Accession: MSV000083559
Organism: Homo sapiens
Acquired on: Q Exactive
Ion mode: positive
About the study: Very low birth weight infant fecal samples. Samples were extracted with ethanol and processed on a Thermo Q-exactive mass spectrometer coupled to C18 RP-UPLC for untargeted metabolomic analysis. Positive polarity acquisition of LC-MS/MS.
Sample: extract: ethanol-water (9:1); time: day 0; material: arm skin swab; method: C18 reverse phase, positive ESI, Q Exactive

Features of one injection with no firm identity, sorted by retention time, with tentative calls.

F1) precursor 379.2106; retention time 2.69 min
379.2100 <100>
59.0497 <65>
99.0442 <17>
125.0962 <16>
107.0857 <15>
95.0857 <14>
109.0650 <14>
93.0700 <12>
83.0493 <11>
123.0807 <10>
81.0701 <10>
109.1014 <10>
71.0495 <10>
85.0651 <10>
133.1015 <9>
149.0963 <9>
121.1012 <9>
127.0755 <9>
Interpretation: Ion formula probably C19H32NaO6+. Another ion of the same compound would help confirm this.

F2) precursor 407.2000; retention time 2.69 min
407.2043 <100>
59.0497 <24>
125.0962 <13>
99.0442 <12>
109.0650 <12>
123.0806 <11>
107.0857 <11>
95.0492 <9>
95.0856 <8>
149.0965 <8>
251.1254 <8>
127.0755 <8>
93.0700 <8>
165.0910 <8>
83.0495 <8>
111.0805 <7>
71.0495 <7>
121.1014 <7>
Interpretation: Formula candidates: C29H27O2+ (95% of fragment height); C17H31N2O9+ (100% of fragment height); C21H31N2O4S+ (95% of fragment height). Assuming C29H27O2+: assigned ions: 125.0962 C8H13O+, 59.0497 C3H7O+.

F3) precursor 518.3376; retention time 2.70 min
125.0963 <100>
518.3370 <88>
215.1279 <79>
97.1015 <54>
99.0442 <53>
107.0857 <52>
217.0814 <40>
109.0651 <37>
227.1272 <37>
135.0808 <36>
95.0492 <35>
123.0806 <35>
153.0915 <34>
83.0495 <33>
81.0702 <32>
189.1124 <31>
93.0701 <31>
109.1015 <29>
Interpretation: Small ions: 109.1015 C8H13+, 107.0857 C8H11+, 97.1015 C7H13+, 93.0701 C7H9+, 81.0702 C6H9+.

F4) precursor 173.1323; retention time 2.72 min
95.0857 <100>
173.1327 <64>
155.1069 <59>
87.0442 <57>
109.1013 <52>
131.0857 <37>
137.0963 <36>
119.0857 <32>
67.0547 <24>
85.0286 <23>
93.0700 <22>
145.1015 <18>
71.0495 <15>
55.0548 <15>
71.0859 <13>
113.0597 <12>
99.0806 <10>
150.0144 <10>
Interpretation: Precursor loses C2H4 to 145.1015, C3H6 to 131.0857, C6H6 to 95.0857. Ion formula probably C13H17+.

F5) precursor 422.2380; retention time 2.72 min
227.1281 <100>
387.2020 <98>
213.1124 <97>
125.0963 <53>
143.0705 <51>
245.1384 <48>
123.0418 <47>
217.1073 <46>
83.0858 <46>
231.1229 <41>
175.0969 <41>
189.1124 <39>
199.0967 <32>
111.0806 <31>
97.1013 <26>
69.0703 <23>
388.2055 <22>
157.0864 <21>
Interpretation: Precursor loses H2O + NH3 to 387.2020. Fragment formulas: 387.2020 C19H31O8+, 227.1281 C12H19O4+, 213.1124 C11H17O4+, 125.0963 C8H13O+. Ion formula probably C19H36NO9+.

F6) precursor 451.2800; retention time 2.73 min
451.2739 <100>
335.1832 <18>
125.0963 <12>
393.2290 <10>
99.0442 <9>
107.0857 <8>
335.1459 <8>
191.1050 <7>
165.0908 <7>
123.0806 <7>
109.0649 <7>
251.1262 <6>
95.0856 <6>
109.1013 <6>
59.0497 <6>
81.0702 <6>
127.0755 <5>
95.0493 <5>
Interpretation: Small ions: 109.1013 C8H13+, 107.0857 C8H11+, 95.0856 C7H11+, 81.0702 C6H9+, 59.0497 C3H7O+.

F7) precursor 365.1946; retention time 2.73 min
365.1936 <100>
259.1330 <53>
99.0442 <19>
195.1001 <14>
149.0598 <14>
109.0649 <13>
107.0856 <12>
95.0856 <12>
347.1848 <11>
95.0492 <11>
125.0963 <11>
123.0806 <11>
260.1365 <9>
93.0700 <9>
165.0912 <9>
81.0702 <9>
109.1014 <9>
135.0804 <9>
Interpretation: Precursor loses H2O to 347.1848. The ion is C20H29O6+. A better scan would help confirm this.

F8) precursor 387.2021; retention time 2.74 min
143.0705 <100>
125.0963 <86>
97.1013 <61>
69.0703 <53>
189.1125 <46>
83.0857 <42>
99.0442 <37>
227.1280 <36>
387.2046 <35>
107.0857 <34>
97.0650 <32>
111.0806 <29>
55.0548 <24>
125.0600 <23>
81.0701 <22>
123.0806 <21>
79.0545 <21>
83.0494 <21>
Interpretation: Ion C19H31O8+, likely [M+H]+ of C19H30O8; structure open. A better scan would help confirm this.
